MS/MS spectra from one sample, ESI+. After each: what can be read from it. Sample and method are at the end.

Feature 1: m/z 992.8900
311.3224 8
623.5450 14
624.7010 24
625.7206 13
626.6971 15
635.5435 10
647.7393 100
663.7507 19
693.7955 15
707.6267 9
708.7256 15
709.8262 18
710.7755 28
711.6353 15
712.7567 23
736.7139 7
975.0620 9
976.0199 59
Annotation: Tentative composition C65H118NO5+. A better scan would help confirm this. Elutes at 72.9 min.

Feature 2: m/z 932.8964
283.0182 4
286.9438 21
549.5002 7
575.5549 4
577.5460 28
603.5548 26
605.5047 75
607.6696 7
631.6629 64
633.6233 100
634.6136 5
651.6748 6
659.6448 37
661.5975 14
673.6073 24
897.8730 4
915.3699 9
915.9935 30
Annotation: Tentative composition C60H118NO5+. A better scan would help confirm this. Elutes at 73.9 min.

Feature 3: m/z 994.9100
597.7634 6
598.9778 10
625.6020 19
626.6373 43 C40H84NO3+
628.7366 8
634.6952 6
649.7106 100
690.7999 12
710.6580 29 C44H88NO5+
711.7346 33 C50H95O+
712.7279 80
714.8819 9
721.8199 9
737.6742 8 C48H90NaO3+
738.7500 13
909.6225 11
977.4385 14
978.0941 41
Annotation: Tentative composition C63H121NNaO5+. Another ion of the same compound would help confirm this. Confidence 0.65. Elutes at 74.0 min.

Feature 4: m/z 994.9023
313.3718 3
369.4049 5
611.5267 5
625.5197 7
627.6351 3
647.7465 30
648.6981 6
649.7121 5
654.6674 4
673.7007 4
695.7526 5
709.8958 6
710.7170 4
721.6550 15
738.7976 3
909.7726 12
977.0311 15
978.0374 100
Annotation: Tentative composition C65H118NO5+. The selected precursor is its M+2 isotope peak. Elutes at 72.8 min.

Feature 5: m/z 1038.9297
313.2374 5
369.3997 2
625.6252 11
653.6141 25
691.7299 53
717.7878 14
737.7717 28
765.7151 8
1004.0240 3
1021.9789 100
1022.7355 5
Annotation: Tentative composition C67H124NO6+. A better scan would help confirm this. Elutes at 73.7 min.

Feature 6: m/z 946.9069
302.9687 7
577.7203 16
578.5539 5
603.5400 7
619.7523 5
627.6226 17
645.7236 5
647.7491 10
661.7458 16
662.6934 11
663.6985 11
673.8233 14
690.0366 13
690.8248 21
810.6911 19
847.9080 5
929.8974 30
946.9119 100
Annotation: Tentative composition C61H120NO5+. A better scan would help confirm this. Elutes at 74.1 min.

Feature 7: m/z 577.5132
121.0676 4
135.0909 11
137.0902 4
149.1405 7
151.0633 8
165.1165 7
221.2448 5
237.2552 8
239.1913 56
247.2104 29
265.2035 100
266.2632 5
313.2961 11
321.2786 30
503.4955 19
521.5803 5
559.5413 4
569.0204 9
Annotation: Composition C37H69O4+; not identified further. A better scan would help confirm this. Elutes at 74.2 min.

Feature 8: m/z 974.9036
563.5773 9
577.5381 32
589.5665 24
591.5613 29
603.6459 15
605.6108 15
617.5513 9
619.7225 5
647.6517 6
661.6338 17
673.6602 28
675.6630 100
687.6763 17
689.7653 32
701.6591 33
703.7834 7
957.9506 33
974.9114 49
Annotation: Tentative composition C62H120NO6+. Elutes at 73.2 min.

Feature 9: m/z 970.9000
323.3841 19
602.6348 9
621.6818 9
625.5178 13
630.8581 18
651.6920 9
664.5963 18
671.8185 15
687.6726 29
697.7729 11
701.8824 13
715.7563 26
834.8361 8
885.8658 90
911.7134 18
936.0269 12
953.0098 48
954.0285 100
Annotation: Tentative composition C63H118NO5+. The selected precursor is its M+2 isotope peak. Elutes at 73.4 min.

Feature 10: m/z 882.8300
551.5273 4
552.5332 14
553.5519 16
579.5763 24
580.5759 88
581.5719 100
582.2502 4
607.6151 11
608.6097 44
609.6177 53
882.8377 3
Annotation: Tentative composition C55H110NO6+. The selected precursor is its M+2 isotope peak. Confidence 0.71. Elutes at 73.0 min.

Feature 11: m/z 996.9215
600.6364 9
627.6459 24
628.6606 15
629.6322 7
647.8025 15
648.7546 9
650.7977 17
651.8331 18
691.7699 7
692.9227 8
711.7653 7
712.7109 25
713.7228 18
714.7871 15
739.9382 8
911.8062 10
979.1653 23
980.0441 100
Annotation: Tentative composition C65H122NO5+. A better scan would help confirm this. Elutes at 73.9 min.

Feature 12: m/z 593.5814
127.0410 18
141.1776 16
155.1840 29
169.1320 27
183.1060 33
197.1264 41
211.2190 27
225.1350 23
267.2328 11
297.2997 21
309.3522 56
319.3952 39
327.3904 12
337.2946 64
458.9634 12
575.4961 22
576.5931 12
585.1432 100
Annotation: Tentative composition C39H77O3+. A better scan would help confirm this. Some main peaks are unassigned, so the spectrum may be mixed. Elutes at 73.7 min.

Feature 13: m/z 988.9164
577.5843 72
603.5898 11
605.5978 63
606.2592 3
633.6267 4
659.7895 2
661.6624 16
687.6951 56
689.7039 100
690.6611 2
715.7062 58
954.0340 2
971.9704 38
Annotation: Tentative composition C63H122NO6+. Elutes at 73.5 min.

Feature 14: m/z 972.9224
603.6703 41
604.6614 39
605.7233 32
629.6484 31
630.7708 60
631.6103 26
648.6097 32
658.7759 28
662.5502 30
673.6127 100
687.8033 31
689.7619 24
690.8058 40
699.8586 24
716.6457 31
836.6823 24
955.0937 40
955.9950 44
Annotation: Tentative composition C63H122NO5+. A better scan would help confirm this. Elutes at 74.0 min.

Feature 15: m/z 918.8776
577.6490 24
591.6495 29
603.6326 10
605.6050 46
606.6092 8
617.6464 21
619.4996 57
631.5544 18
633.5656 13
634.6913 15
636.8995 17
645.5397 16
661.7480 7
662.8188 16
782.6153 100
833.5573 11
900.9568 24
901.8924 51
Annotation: Tentative composition C59H116NO5+. Elutes at 73.1 min.

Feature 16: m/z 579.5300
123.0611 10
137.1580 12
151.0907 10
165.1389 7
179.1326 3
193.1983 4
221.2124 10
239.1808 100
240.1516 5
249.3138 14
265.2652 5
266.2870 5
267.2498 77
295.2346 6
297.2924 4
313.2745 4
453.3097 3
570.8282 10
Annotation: Tentative composition C37H71O4+. A better scan would help confirm this. Elutes at 73.2 min.

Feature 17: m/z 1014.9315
603.5834 55
605.5638 3
631.5958 22 C42H79O3+
659.6488 5
687.6671 23
713.7101 4
715.6782 100
716.3217 5
997.9706 33
1014.9449 2 C65H124NO6+ precursor
Annotation: Tentative composition C65H124NO6+. A better scan would help confirm this. Confidence 0.78. Elutes at 73.3 min.

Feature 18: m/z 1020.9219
625.6030 11
626.5926 10
653.6431 5
654.6691 3
663.6851 16
675.7067 100
710.6855 4
719.8093 8
721.6851 3
735.6951 6 C51H91O2+
736.7667 10 C52H98N+
737.7224 12
738.7273 30 C47H96NO4+
739.6710 7
740.7765 4
764.7845 3
1003.8971 57 C67H119O5+ (NH3 lost)
1004.6989 5
Annotation: Tentative composition C67H122NO5+. Another ion of the same compound would help confirm this. Confidence 0.64. Elutes at 73.6 min.

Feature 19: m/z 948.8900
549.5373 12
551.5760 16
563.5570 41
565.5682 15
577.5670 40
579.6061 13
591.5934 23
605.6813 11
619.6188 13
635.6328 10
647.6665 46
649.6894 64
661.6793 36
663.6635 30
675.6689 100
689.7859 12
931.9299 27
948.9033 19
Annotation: Tentative composition C60H118NO6+. A better scan would help confirm this. Elutes at 73.6 min.

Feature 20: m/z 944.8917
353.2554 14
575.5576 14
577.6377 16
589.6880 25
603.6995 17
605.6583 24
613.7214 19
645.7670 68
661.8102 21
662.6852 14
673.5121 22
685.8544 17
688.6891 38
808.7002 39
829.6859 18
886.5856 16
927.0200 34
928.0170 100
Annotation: Tentative composition C61H118NO5+. A better scan would help confirm this. Elutes at 73.0 min.

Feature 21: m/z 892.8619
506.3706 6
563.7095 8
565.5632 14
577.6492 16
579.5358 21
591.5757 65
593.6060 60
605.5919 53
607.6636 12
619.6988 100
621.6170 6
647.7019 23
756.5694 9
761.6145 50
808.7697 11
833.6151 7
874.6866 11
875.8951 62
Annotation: Tentative composition C57H114NO5+. Elutes at 73.5 min.

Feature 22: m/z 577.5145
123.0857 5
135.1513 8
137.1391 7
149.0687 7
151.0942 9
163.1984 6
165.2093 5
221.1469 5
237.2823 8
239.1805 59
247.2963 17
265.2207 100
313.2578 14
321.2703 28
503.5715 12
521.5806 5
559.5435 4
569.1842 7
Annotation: Tentative composition C37H69O4+. A better scan would help confirm this. Elutes at 73.1 min.

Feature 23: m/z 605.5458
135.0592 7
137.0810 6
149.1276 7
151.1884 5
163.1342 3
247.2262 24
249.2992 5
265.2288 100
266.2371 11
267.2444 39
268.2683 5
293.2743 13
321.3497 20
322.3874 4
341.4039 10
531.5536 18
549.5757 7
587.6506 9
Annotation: Tentative composition C39H73O4+. Elutes at 73.3 min.

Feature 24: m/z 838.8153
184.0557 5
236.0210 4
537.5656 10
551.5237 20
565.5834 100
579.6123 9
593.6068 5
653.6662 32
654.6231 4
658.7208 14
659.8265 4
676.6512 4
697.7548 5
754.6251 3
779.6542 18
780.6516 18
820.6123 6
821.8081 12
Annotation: Tentative composition C53H108NO5+. A better scan would help confirm this. Elutes at 73.3 min.

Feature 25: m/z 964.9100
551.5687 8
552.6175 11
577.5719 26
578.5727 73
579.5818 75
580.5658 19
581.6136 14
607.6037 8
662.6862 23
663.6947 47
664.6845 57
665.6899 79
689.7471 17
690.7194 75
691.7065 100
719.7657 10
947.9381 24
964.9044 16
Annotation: Tentative composition C61H120NO6+. The selected precursor is its M+2 isotope peak. Elutes at 74.0 min.

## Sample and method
Sample origin: Homo sapiens
MS platform: LTQ Orbitrap Velos
Preparation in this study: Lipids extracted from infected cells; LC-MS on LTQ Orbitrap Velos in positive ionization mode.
This injection: time: 24 h post-infection; strain: 2B4; dose: MOI 5; method: lipidomics, positive ionization, LTQ Orbitrap Velos; material: cells; treatment: mock infection
Study: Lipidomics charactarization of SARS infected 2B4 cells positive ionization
